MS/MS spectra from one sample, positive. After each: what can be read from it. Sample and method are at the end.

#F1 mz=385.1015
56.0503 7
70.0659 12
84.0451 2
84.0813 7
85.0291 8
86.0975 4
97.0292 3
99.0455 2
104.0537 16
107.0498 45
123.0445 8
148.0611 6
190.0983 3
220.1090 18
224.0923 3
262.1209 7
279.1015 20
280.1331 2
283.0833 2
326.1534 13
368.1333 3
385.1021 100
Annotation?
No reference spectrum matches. No formula scored well. By mass alone: 148.0611 C5H10NO4+, 123.0445 C7H7O2+, 107.0498 C7H7O+, 97.0292 C5H5O2+, 85.0291 C4H5O2+, 84.0813 C5H10N+, 84.0451 C4H6NO+, 70.0659 C4H8N+. Commonly read as 70.0659 (proline immonium), though other structures fit. Retention 101 s.

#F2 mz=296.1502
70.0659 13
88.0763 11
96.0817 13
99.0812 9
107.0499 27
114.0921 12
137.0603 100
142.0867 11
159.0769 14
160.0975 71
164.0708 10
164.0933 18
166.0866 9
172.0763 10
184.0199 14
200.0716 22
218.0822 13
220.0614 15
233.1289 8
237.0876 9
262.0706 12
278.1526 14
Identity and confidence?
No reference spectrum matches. Formula candidates: C15H22NO5+, score 0.53. If C15H22NO5+: peaks explained: 218.0822 C12H12NO3+, 200.0716 C12H10NO2+, 166.0866 C9H12NO2+, 164.0933 C6H14NO4+, 164.0708 C9H10NO2+, 160.0975 C7H14NO3+, 142.0867 C7H12NO2+, 137.0603 C8H9O2+, 114.0921 C6H12NO+, 107.0499 C7H7O+, 99.0812 C6H11O+, 96.0817 C6H10N+, 88.0763 C4H10NO+, 70.0659 C4H8N+. Retention 104 s.

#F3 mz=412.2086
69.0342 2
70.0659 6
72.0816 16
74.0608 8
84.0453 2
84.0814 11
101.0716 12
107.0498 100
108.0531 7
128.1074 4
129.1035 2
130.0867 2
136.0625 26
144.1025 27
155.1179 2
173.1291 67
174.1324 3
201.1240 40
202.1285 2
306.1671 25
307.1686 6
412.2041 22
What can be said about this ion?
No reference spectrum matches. Formula candidates: C19H30N3O7+, score 0.51. Top candidate: [M+H]+ of C19H29N3O7. If C19H30N3O7+: fragments: 306.1671 C12H24N3O6+, 201.1240 C9H17N2O3+, 173.1291 C8H17N2O2+, 144.1025 C7H14NO2+, 107.0498 C7H7O+, 101.0716 C4H9N2O+, 84.0814 C5H10N+, 74.0608 C3H8NO+, 72.0816 C4H10N+, 70.0659 C4H8N+. Retention 105 s.

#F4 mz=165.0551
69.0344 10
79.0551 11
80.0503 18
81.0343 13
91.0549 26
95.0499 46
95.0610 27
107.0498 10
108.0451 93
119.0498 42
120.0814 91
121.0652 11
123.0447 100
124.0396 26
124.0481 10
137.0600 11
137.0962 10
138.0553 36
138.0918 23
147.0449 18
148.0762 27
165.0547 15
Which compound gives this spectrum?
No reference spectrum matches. No formula scored well. Precursor loses H2O to 147.0449, C2H2O to 123.0447, CH2O2 to 119.0498, C2H2O3 to 91.0549. By mass alone: 124.0396 C6H6NO2+, 123.0447 C7H7O2+, 121.0652 C8H9O+, 108.0451 C6H6NO+, 107.0498 C7H7O+, 95.0610 C5H7N2+, 95.0499 C6H7O+, 91.0549 C7H7+, 81.0343 C5H5O+, 79.0551 C6H7+, 69.0344 C4H5O+. Commonly read as 91.0549 (benzyl or tropylium), though other structures fit. Retention 101 s.

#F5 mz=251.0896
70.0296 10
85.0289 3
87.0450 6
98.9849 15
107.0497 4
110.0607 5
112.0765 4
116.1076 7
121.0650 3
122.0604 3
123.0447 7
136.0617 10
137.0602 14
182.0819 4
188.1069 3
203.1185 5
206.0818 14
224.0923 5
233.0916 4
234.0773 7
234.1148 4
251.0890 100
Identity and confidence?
Ion formula C11H16NaO5+; adduct and structure open. Another ion of the same compound would help confirm this. Retention 103 s.

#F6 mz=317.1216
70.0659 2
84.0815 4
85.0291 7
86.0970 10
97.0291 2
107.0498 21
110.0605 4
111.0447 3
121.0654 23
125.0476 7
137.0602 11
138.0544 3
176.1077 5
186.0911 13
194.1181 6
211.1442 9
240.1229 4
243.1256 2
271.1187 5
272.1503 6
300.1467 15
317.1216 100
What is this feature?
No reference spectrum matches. No formula scored well. By mass alone: 121.0654 C8H9O+, 111.0447 C6H7O2+, 110.0605 C6H8NO+, 107.0498 C7H7O+, 97.0291 C5H5O2+, 86.0970 C5H12N+, 85.0291 C4H5O2+, 84.0815 C5H10N+, 70.0659 C4H8N+. Commonly read as 86.0970 (leucine or isoleucine immonium), 84.0815 (lysine or pipecolate immonium), though other structures fit. Retention 101 s.

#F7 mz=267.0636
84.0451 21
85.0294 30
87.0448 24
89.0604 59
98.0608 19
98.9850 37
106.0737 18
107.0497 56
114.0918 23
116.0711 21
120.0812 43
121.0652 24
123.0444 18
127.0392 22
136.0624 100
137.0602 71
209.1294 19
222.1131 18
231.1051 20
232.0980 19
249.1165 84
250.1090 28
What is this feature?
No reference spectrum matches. No formula scored well. By mass alone: 127.0392 C6H7O3+, 123.0444 C7H7O2+, 121.0652 C8H9O+, 120.0812 C8H10N+, 116.0711 C5H10NO2+, 114.0918 C6H12NO+, 107.0497 C7H7O+, 98.0608 C5H8NO+, 89.0604 C4H9O2+, 87.0448 C4H7O2+, 85.0294 C4H5O2+, 84.0451 C4H6NO+. Commonly read as 120.0812 (phenylalanine immonium), 89.0604 (polyethylene glycol unit), 84.0451 (glutamate or glutamine fragment), though other structures fit. Retention 104 s.

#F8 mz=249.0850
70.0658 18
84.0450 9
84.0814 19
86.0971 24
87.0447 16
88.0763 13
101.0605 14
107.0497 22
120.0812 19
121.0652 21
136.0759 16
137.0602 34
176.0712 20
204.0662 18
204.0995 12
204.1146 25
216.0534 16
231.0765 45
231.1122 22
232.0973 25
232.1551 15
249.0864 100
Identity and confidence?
Ion formula C10H14N2NaO4+; adduct and structure open. Another ion of the same compound would help confirm this. Retention 101 s.
Peak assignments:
- 249.0864 C10H14N2NaO4+ precursor
- 176.0712 C10H10NO2+ loss of H4NNaO2
- 137.0602 C8H9O2+
- 136.0759 C8H10NO+
- 121.0652 C8H9O+
- 120.0812 C8H10N+
- 107.0497 C7H7O+
- 101.0605 C5H9O2+
- 88.0763 C4H10NO+
- 87.0447 C4H7O2+
- 86.0971 C5H12N+
- 84.0814 C5H10N+
- 84.0450 C4H6NO+
- 70.0658 C4H8N+

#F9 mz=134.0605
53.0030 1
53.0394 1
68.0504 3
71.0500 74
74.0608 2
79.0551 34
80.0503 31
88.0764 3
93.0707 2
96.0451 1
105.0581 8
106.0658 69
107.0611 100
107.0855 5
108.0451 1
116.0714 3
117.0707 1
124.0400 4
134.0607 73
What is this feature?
Ion formula C8H8NO+; adduct and structure open. Retention 103 s.

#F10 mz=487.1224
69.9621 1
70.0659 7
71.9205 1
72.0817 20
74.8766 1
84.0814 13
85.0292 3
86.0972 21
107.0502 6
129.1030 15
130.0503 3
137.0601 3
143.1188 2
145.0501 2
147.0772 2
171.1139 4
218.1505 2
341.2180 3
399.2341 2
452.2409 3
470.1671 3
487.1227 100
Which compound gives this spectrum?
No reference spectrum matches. No formula scored well. By mass alone: 171.1139 C8H15N2O2+, 147.0772 C5H11N2O3+, 143.1188 C7H15N2O+, 130.0503 C5H8NO3+, 129.1030 C6H13N2O+, 107.0502 C7H7O+, 86.0972 C5H12N+, 85.0292 C4H5O2+, 84.0814 C5H10N+, 70.0659 C4H8N+. Commonly read as 86.0972 (leucine or isoleucine immonium), 84.0814 (lysine or pipecolate immonium), 70.0659 (proline immonium), though other structures fit. Retention 101 s.

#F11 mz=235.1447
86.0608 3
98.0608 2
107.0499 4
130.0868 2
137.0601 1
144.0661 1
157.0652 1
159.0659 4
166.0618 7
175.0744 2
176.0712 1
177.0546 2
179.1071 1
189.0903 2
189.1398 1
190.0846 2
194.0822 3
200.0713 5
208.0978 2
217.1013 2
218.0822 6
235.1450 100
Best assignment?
Tentative composition C13H19N2O2+. Another ion of the same compound would help confirm this. Retention 104 s.

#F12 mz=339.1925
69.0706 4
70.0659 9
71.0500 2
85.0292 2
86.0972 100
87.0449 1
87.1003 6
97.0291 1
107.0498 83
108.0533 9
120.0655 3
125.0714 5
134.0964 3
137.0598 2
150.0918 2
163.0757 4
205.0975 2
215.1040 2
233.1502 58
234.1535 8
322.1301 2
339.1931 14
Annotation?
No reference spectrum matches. Formula candidates: C17H27N2O5+, score 0.37. By mass alone: 107.0498 C7H7O+, 86.0972 C5H12N+, 70.0659 C4H8N+. Commonly read as 86.0972 (leucine or isoleucine immonium), though other structures fit. Retention 105 s.

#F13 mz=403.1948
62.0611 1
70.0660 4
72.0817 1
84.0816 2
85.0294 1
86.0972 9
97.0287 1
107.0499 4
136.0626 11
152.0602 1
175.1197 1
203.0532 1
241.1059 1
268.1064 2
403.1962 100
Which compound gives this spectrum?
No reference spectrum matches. Formula candidates: C15H27N6O7+, score 0.14. By mass alone: 136.0626 C5H6N5+, 107.0499 C7H7O+, 97.0287 C5H5O2+, 86.0972 C5H12N+, 85.0294 C4H5O2+, 84.0816 C5H10N+, 72.0817 C4H10N+, 70.0660 C4H8N+. Commonly read as 136.0626 (protonated adenine), 86.0972 (leucine or isoleucine immonium), 70.0660 (proline immonium), though other structures fit. Retention 105 s.

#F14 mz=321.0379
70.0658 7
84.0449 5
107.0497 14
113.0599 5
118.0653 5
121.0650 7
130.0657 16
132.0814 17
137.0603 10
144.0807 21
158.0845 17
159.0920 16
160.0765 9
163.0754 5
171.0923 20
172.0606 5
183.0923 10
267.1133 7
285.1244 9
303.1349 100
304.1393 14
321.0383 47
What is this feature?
Tentative composition C13H14KO7+. Another ion of the same compound would help confirm this. Some main peaks are unassigned, so the spectrum may be mixed. Retention 104 s.

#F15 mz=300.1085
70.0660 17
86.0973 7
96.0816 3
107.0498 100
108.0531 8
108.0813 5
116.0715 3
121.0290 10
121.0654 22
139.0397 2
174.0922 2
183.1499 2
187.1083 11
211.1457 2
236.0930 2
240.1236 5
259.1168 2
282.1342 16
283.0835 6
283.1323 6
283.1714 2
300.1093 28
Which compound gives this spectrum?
Tentative composition C13H18NO7+. Retention 103 s.
Peak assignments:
- 300.1093 C13H18NO7+ precursor
- 283.0835 C13H15O7+ loss of NH3
- 121.0654 C8H9O+
- 121.0290 C7H5O2+
- 108.0813 C7H10N+
- 107.0498 C7H7O+
- 86.0973 C5H12N+
- 70.0660 C4H8N+

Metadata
Organism or sample type: Cyrtopodium glutiniferum
Acquired on: Q Exactive Plus
Preparation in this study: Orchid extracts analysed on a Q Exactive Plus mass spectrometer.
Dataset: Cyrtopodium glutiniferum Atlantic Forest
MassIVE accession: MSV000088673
